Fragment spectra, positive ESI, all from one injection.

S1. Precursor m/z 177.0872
56.0500:27[C3H6N+] 58.0658:4 66.0852:4 88.0215:6 102.0550:100[C4H8NO2+ (*CCNCC(=O)O)] 119.0491:18 172.9521:6 177.0878:6[C6H13N2O4+ precursor]
Best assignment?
Likely Ethylenediaminediacetic acid, O=C(O)CNCCNCC(=O)O (C6H12N2O4, [M+H]+). Likely class: Carboxylic acids and derivatives. Confidence 0.70. It comes off at 98 s.
Chance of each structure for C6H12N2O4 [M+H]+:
Ethylenediaminediacetic acid, O=C(O)CNCCNCC(=O)O 0.70
2-[2-aminoethyl(carboxymethyl)amino]acetic acid, NCCN(CC(=O)O)CC(=O)O 0.11
other 0.19

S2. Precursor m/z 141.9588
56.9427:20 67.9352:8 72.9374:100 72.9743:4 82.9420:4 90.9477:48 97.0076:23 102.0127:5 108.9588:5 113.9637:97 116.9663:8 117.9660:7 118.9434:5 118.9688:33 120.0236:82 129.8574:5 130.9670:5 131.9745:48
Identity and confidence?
Likely inorganic or metal-containing ion. Confidence 0.80. It comes off at 99 s.

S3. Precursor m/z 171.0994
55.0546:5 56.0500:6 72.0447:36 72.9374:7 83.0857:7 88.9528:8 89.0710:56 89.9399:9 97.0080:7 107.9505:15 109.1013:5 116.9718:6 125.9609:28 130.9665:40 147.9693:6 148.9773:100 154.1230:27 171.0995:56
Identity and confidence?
No annotation. It comes off at 99 s.

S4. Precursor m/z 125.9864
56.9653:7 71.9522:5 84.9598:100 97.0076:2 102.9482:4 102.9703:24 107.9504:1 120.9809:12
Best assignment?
Reads as calcium adduct ion (CaC3H4NO2+). Confidence 0.65. It comes off at 109 s.

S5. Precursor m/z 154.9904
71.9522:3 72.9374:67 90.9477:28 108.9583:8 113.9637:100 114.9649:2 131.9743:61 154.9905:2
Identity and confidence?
Likely inorganic or metal-containing ion. Confidence 0.80. It comes off at 109 s.

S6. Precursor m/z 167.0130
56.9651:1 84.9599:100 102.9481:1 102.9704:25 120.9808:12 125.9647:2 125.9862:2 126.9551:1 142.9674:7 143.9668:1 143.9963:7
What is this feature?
Likely inorganic or metal-containing ion. Confidence 0.80. It comes off at 110 s.

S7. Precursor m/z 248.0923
75.0941:6 84.0446:57[C4H6NO+] 84.9599:20 91.0543:26[C7H7+] 99.0262:9 102.0550:10[C4H8NO2+] 124.0868:8 130.0500:100[C5H8NO3+] 136.0755:30[C8H10NO+] 154.1594:6 160.0602:8[C6H10NO4+ (C7H4 lost)] 192.9116:11 210.9225:9 220.9055:8
Identity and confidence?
Ion C13H14NO4+, likely [M+H]+ of C13H13NO4; structure open. Likely class: Carboxylic acids and derivatives. Confidence 0.85. It comes off at 111 s.

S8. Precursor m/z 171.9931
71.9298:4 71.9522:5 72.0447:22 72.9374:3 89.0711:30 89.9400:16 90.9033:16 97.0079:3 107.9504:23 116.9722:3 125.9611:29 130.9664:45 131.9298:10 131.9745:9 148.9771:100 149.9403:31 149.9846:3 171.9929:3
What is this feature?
Likely inorganic or metal-containing ion. Confidence 0.80. It comes off at 115 s.

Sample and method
Organism: Homo sapiens
MS platform: Q Exactive
Sampling clock time: 8:05
Clinical group: healthy baseline
Extract: methanol-water (4:1)
Material: blood plasma
Time: Visit1
Method: C18 positive mode Q Exactive
Data set: ONR Primary - Human-Plasma
Keywords: GNPS, metabolomics, sleep, humans
